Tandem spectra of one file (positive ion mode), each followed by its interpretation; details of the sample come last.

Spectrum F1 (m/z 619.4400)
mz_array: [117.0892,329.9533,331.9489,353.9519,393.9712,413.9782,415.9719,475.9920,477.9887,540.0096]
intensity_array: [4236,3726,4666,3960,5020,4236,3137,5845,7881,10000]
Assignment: Ion formula C31H64NaO10+; adduct and structure open. This ion alone may not settle the call. Much of the strong signal is not assigned to this ion. Retention time: 7.0 min.

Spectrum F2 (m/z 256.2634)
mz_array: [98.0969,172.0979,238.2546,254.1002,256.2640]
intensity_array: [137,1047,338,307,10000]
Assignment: Best ion formula, uncertain: C16H34NO+. Retention time: 9.1 min.

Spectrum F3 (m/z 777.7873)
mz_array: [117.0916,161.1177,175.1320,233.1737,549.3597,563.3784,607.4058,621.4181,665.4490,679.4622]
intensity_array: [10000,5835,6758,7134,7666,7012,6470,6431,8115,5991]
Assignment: Fragments with one fitting formula: 117.0916 C6H13O2+. Retention time: 10.5 min.

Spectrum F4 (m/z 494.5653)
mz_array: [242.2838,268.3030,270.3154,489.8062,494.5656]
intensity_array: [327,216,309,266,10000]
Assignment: Tentatively Dihexadecyldimethylammonium, CCCCCCCCCCCCCCCC[N+](C)(C)CCCCCCCCCCCCCCCC or a related isomer (C34H72N, [M]+). Likely class: Organonitrogen compounds. Retention time: 11.0 min.
Assigned peaks: 242.2838 = C16H36N+; 270.3154 = C18H40N+; 494.5656 = precursor
Candidates for C34H72N [M]+, with the chance of each: Dihexadecyldimethylammonium, CCCCCCCCCCCCCCCC[N+](C)(C)CCCCCCCCCCCCCCCC: 0.40; not listed: 0.60

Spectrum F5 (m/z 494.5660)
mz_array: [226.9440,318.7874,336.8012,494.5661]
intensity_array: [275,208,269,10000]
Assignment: Best ion formula, uncertain: C34H72N+. Retention time: 11.0 min.

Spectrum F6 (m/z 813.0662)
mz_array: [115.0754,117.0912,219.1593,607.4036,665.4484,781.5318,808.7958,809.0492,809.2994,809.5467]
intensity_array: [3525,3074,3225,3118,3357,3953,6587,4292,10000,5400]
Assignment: No annotation. Retention time: 11.0 min.

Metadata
Mass spectrometer: maXis
Run type: blank
Data set: Cyanobacteria Plate 32 33 34
